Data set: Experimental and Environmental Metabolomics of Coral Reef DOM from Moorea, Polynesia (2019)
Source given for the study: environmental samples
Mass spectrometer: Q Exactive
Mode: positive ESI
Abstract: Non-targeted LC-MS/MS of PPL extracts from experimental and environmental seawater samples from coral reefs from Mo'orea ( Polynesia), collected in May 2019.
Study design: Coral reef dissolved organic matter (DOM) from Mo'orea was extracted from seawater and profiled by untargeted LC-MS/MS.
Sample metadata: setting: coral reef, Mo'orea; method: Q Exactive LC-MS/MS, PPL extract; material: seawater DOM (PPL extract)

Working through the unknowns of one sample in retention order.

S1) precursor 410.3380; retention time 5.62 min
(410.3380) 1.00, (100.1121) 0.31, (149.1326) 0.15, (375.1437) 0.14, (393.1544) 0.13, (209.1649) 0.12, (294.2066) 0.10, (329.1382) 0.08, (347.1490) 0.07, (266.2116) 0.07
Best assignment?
Tentative composition C23H44N3O3+. Confidence 0.75.
Annotated peaks: m/z 100.1121 C6H14N+; m/z 149.1326 C11H17+; m/z 209.1649 C12H21N2O+; m/z 266.2116 C16H28NO2+; m/z 294.2066 C17H28NO3+; m/z 410.3380 C23H44N3O3+ (precursor)

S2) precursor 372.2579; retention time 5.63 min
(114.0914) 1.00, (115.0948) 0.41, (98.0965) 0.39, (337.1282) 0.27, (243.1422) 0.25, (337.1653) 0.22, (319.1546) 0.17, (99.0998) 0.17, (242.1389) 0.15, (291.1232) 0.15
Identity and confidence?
The ion is C19H35N2O5+. The selected precursor is its M+1 isotope peak.

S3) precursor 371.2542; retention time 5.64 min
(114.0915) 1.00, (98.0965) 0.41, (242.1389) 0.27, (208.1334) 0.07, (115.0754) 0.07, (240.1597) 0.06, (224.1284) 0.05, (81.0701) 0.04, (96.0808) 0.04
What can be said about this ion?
Ion C19H35N2O5+, likely [M+H]+ of C19H34N2O5; structure open. Confidence 0.76.
Annotated peaks: m/z 81.0701 C6H9+; m/z 98.0965 C6H12N+; m/z 114.0915 C6H12NO+; m/z 115.0754 C6H11O2+; m/z 208.1334 C12H18NO2+; m/z 224.1284 C12H18NO3+; m/z 240.1597 C13H22NO3+; m/z 242.1389 C12H20NO4+

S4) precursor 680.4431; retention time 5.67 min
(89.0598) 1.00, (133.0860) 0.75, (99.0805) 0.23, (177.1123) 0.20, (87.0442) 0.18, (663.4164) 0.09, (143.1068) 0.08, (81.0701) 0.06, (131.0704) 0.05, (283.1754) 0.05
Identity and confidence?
[M+NH4]+ of C30H62O15; a weak lead is OCCOCCOCCOCCOCCOCCOCCCCOCCOCCOCCOCCOCCOCCOCCO or something close to it. Confidence 0.52.
Annotated peaks: m/z 81.0701 C6H9+; m/z 87.0442 C4H7O2+; m/z 89.0598 C4H9O2+; m/z 99.0805 C6H11O+; m/z 131.0704 C6H11O3+; m/z 133.0860 C6H13O3+; m/z 143.1068 C8H15O2+; m/z 177.1123 C8H17O4+; m/z 283.1754 C12H27O7+; m/z 663.4164 C30H63O15+ (NH3 lost)
Ranked candidates for C30H62O15 [M+NH4]+: CCOCCOCCOCCOCCOCCOCCOCCOCCOCCOCCOCCOCCOCCOCCO, p=0.30; OCCOCCOCCOCCOCCOCCOCCCCOCCOCCOCCOCCOCCOCCOCCO, p=0.17; none of these, p=0.53

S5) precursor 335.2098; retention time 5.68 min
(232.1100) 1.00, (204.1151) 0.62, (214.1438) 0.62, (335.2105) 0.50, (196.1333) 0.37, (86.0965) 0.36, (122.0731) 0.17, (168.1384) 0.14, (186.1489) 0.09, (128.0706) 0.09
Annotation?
Likely calcium adduct ion: CaC13H33N3O4+. Confidence 0.56.

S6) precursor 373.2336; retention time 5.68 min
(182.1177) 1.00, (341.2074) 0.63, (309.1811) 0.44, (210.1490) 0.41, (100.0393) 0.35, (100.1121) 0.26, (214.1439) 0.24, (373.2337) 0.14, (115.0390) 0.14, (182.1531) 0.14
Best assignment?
[M+H]+ of C18H32N2O6; a weak lead is COC(=O)CCCC(=O)NCCCCCCNC(=O)CCCC(=O)OC or something close to it. Confidence 0.51.
Annotated peaks: m/z 100.0393 C4H6NO2+; m/z 100.1121 C6H14N+; m/z 115.0390 C5H7O3+; m/z 182.1177 C10H16NO2+; m/z 182.1531 C11H20NO+; m/z 210.1490 C12H20NO2+; m/z 214.1439 C11H20NO3+; m/z 309.1811 C16H25N2O4+ (C2H8O2 lost); m/z 341.2074 C17H29N2O5+ (CH4O lost); m/z 373.2337 C18H33N2O6+ (precursor)

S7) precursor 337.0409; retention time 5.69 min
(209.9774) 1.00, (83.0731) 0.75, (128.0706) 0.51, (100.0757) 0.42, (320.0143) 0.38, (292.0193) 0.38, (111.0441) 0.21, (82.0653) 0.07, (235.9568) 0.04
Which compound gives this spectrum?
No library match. Formula candidates: C8H15N2NaO9P+, score 0.56; C15H14ClN2O3S+, score 0.40. Top candidate: [M+Na]+ of C8H15N2O9P. Assuming C8H15N2NaO9P+: peaks explained: 320.0143 C8H12NNaO9P+, 292.0193 C7H12NNaO8P+, 235.9568 C3H4NNaO8P+, 209.9774 C2H6NNaO7P+, 128.0706 C6H10NO2+, 111.0441 C6H7O2+, 100.0757 C5H10NO+, 82.0653 C5H8N+. Mass differences fit NH3 to 320.0143, CH3NO to 292.0193.

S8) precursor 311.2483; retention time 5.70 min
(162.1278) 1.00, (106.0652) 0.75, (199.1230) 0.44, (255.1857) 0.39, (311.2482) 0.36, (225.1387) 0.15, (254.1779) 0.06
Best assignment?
Tentatively N-butan-2-yl-4-[[4-(butan-2-ylamino)phenyl]methyl]aniline, CCC(C)Nc1ccc(Cc2ccc(NC(C)CC)cc2)cc1 (C21H30N2, [M+H]+). Confidence 0.69.
Annotated peaks: m/z 106.0652 C7H8N+; m/z 162.1278 C11H16N+; m/z 199.1230 C13H15N2+; m/z 225.1387 C15H17N2+ (C6H14 lost); m/z 255.1857 C17H23N2+ (C4H8 lost); m/z 311.2482 C21H31N2+ (precursor)
Ranked candidates for C21H30N2 [M+H]+: N-butan-2-yl-4-[[4-(butan-2-ylamino)phenyl]methyl]aniline, CCC(C)Nc1ccc(Cc2ccc(NC(C)CC)cc2)cc1, p=0.69; 4-[(4-amino-3-butan-2-ylphenyl)methyl]-2-butan-2-ylaniline, CCC(C)c1cc(Cc2ccc(N)c(C(C)CC)c2)ccc1N, p=0.04; none of these, p=0.27

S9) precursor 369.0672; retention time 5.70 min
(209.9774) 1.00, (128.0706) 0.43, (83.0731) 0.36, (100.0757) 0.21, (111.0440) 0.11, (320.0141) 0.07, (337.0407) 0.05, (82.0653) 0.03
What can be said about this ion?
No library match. Formula candidates: C16H18ClN2O4S+, score 0.53. Top candidate: [M+H]+ of C16H17ClN2O4S. Assuming C16H18ClN2O4S+: fragment formulas: 337.0407 C15H14ClN2O3S+, 320.0141 C15H11ClNO3S+, 209.9774 C9H5ClNOS+, 128.0706 C6H10NO2+, 111.0440 C6H7O2+, 100.0757 C5H10NO+.

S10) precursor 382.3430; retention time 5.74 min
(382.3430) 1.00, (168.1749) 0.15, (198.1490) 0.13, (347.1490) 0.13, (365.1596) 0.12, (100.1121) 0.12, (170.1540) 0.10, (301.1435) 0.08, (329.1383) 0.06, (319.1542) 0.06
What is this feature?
Tentative composition C22H44N3O2+. A better scan would help confirm this.

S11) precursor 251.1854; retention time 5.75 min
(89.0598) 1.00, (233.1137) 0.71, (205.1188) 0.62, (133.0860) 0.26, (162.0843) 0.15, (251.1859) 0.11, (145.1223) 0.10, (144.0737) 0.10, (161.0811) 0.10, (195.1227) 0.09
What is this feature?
[M+H]+ of C12H26O5; a weak lead is Tetraethyleneglycol monobutyl ether, CCCCOCCOCCOCCOCCO or something close to it. Much of the strong signal is not assigned to this ion.

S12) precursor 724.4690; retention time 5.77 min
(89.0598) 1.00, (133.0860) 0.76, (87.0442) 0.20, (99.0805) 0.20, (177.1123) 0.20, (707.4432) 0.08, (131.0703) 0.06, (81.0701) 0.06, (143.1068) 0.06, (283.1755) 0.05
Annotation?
Ion C32H70NO16+, likely [M+NH4]+ of C32H66O16; structure open. Confidence 0.80.
Annotated peaks: m/z 81.0701 C6H9+; m/z 87.0442 C4H7O2+; m/z 89.0598 C4H9O2+; m/z 99.0805 C6H11O+; m/z 131.0703 C6H11O3+; m/z 133.0860 C6H13O3+; m/z 143.1068 C8H15O2+; m/z 177.1123 C8H17O4+; m/z 283.1755 C12H27O7+; m/z 707.4432 C32H67O16+ (NH3 lost)

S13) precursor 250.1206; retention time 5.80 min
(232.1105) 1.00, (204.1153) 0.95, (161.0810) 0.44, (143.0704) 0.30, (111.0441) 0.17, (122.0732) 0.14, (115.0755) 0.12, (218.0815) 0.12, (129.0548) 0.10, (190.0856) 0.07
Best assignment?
Ion C11H21ClNO3+, likely [M+H]+ of C11H20ClNO3; structure open. Likely class: Fatty Acyls. Confidence 0.76.
Annotated peaks: m/z 111.0441 C6H7O2+; m/z 115.0755 C6H11O2+; m/z 122.0732 C5H13ClN+; m/z 129.0548 C6H9O3+; m/z 143.0704 C7H11O3+; m/z 204.1153 C10H19ClNO+ (CH2O2 lost); m/z 232.1105 C11H19ClNO2+ (H2O lost)
Ranked candidates for C11H20ClNO3 [M+H]+: O=C(O)CCCCC(=O)NCCCCCCl (in silico), p=0.21; none of these, p=0.79

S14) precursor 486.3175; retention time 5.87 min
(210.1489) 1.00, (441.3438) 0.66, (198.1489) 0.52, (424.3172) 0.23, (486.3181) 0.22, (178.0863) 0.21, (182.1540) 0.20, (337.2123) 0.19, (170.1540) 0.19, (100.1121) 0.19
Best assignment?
Ion C24H44N3O7+, likely [M+H]+ of C24H43N3O7; structure open. Confidence 0.87.
Annotated peaks: m/z 100.1121 C6H14N+; m/z 170.1540 C10H20NO+; m/z 178.0863 C10H12NO2+; m/z 182.1540 C11H20NO+; m/z 198.1489 C11H20NO2+; m/z 210.1489 C12H20NO2+; m/z 337.2123 C18H29N2O4+; m/z 424.3172 C23H42N3O4+ (CH2O3 lost); m/z 486.3181 C24H44N3O7+ (precursor)

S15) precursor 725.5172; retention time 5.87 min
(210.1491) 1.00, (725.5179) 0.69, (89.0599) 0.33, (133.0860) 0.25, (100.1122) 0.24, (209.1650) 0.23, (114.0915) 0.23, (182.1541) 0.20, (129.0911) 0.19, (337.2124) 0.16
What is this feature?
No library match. Formula: undetermined. Fragments with one fitting formula: 133.0860 C6H13O3+, 129.0911 C7H13O2+, 114.0915 C6H12NO+, 100.1122 C6H14N+, 89.0599 C4H9O2+.

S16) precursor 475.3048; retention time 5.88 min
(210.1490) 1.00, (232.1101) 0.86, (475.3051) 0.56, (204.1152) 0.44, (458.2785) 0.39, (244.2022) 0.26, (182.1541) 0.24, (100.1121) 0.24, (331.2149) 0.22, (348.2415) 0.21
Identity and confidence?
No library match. Formula candidates: C27H40N4NaO2+, score 0.41. Mass differences fit NH3 to 458.2785. Fragments with one fitting formula: 100.1121 C6H14N+.

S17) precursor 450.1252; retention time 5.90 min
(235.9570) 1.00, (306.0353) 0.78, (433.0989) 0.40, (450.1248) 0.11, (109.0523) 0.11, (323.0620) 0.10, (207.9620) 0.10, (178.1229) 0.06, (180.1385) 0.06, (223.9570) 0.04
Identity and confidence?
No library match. Formula candidates: C21H25ClN3O4S+, score 0.56. Assuming C21H25ClN3O4S+: main product ions: 433.0989 C21H22ClN2O4S+, 323.0620 C15H16ClN2O2S+, 306.0353 C15H13ClNO2S+, 180.1385 C11H18NO+, 178.1229 C11H16NO+, 109.0523 C3H10ClN2+. Mass differences fit NH3 to 433.0989.

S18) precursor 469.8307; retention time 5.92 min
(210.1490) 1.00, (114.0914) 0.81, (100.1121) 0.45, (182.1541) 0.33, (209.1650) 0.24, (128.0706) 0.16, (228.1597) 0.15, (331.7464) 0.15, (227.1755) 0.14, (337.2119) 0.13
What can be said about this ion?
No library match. Formula: undetermined. Fragments with one fitting formula: 128.0706 C6H10NO2+, 114.0914 C6H12NO+, 100.1121 C6H14N+.

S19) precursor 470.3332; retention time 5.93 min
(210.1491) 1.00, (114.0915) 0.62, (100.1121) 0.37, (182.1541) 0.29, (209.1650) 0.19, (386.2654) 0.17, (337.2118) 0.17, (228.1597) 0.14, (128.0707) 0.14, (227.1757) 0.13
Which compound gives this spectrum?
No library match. Formula: undetermined. Fragments with one fitting formula: 128.0707 C6H10NO2+, 114.0915 C6H12NO+, 100.1121 C6H14N+.

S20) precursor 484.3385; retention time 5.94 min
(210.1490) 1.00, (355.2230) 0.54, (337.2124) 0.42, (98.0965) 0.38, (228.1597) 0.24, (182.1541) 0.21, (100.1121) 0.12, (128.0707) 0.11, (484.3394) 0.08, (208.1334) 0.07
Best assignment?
Tentative composition C25H46N3O6+. Confidence 0.73.
Annotated peaks: m/z 98.0965 C6H12N+; m/z 100.1121 C6H14N+; m/z 128.0707 C6H10NO2+; m/z 182.1541 C11H20NO+; m/z 208.1334 C12H18NO2+; m/z 210.1490 C12H20NO2+; m/z 228.1597 C12H22NO3+; m/z 337.2124 C18H29N2O4+; m/z 355.2230 C18H31N2O5+; m/z 484.3394 C25H46N3O6+ (precursor)

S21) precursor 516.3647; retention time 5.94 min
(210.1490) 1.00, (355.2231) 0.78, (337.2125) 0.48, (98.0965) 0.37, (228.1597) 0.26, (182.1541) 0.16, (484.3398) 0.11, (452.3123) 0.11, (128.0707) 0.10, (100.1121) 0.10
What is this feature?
Tentative composition C26H50N3O7+. Confidence 0.53.
Annotated peaks: m/z 98.0965 C6H12N+; m/z 100.1121 C6H14N+; m/z 128.0707 C6H10NO2+; m/z 182.1541 C11H20NO+; m/z 210.1490 C12H20NO2+; m/z 228.1597 C12H22NO3+; m/z 355.2231 C18H31N2O5+; m/z 452.3123 C24H42N3O5+ (C2H8O2 lost); m/z 484.3398 C25H46N3O6+ (CH4O lost)

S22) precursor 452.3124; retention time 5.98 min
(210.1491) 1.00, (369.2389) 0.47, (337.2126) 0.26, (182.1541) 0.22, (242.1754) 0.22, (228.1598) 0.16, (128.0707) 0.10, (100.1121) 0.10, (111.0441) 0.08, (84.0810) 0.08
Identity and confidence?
Tentative composition C24H42N3O5+. Confidence 0.56.
Annotated peaks: m/z 84.0810 C5H10N+; m/z 100.1121 C6H14N+; m/z 111.0441 C6H7O2+; m/z 128.0707 C6H10NO2+; m/z 182.1541 C11H20NO+; m/z 210.1491 C12H20NO2+; m/z 228.1598 C12H22NO3+; m/z 242.1754 C13H24NO3+; m/z 337.2126 C18H29N2O4+; m/z 369.2389 C19H33N2O5+ (C5H9N lost)

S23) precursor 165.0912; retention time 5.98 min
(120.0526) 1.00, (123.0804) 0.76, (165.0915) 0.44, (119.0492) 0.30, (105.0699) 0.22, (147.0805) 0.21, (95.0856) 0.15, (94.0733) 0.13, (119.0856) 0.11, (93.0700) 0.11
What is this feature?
The ion is C10H13O2+. Possibly formed in the source. Confidence 1.00.
Annotated peaks: m/z 93.0700 C7H9+ (C3H4O2 lost); m/z 95.0856 C7H11+ (C3H2O2 lost); m/z 105.0699 C8H9+ (C2H4O2 lost); m/z 119.0492 C8H7O+ (C2H6O lost); m/z 119.0856 C9H11+ (CH2O2 lost); m/z 123.0804 C8H11O+ (C2H2O lost); m/z 147.0805 C10H11O+ (H2O lost); m/z 165.0915 C10H13O2+ (precursor)

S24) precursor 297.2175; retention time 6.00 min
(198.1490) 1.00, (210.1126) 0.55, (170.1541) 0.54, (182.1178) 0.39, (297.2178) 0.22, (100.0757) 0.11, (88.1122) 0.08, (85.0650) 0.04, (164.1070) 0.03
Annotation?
Tentative composition C16H29N2O3+. Confidence 0.75.
Annotated peaks: m/z 85.0650 C5H9O+; m/z 88.1122 C5H14N+; m/z 100.0757 C5H10NO+; m/z 170.1541 C10H20NO+; m/z 182.1178 C10H16NO2+; m/z 198.1490 C11H20NO2+ (C5H9NO lost); m/z 210.1126 C11H16NO3+ (C5H13N lost); m/z 297.2178 C16H29N2O3+ (precursor)

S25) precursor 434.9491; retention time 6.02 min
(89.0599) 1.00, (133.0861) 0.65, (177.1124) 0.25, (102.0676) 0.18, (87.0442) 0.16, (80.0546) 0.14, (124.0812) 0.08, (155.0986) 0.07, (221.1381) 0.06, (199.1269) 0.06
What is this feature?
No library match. Formula: undetermined. Fragments with one fitting formula: 133.0861 C6H13O3+, 89.0599 C4H9O2+, 87.0442 C4H7O2+.

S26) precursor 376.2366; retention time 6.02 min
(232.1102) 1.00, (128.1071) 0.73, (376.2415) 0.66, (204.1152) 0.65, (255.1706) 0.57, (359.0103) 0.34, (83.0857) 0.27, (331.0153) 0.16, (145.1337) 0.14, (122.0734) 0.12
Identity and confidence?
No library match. Formula: undetermined. Fragments with one fitting formula: 145.1337 C7H17N2O+, 128.1071 C7H14NO+, 83.0857 C6H11+.

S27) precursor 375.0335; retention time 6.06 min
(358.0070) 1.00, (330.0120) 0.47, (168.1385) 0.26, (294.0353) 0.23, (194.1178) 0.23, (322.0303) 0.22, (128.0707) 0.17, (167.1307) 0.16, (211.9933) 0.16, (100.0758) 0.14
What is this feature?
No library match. Formula candidates: C15H17Cl2N2O3S+, score 0.60; C17H16BrN2O3+, score 0.35. Top candidate: [M+H]+ of C15H16Cl2N2O3S. Assuming C15H17Cl2N2O3S+: main product ions: 358.0070 C15H14Cl2NO3S+, 330.0120 C14H14Cl2NO2S+, 294.0353 C14H13ClNO2S+, 211.9933 C9H7ClNOS+, 194.1178 C11H16NO2+, 128.0707 C6H10NO2+, 100.0758 C5H10NO+. Mass differences fit NH3 to 358.0070, CH3NO to 330.0120.

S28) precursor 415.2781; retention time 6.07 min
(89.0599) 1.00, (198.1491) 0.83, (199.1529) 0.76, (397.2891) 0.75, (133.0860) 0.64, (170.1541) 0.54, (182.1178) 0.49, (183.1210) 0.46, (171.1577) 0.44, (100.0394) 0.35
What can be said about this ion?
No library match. Formula: undetermined. Fragments with one fitting formula: 170.1541 C10H20NO+, 133.0860 C6H13O3+, 100.0394 C4H6NO2+, 89.0599 C4H9O2+.

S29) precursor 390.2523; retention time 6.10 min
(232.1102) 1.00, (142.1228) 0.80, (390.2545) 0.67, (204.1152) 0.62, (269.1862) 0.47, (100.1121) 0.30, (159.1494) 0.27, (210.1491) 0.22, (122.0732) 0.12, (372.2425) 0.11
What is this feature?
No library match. Formula candidates: C19H37ClN3O3+, score 0.11. Mass differences fit H2O to 372.2425. Fragments with one fitting formula: 159.1494 C8H19N2O+, 142.1228 C8H16NO+, 100.1121 C6H14N+.

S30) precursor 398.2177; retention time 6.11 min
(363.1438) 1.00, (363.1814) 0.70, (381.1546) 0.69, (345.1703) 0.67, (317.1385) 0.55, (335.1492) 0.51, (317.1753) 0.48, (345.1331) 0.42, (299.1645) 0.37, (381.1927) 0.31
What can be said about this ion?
The ion is C20H32NO7+. Confidence 1.00.
Annotated peaks: m/z 299.1645 C19H23O3+ (CH9NO4 lost); m/z 317.1385 C18H21O5+ (C2H11NO2 lost); m/z 317.1753 C19H25O4+ (CH7NO3 lost); m/z 335.1492 C18H23O6+ (C2H9NO lost); m/z 345.1703 C20H25O5+ (2 H2O + NH3 lost); m/z 363.1814 C20H27O6+ (H2O + NH3 lost)
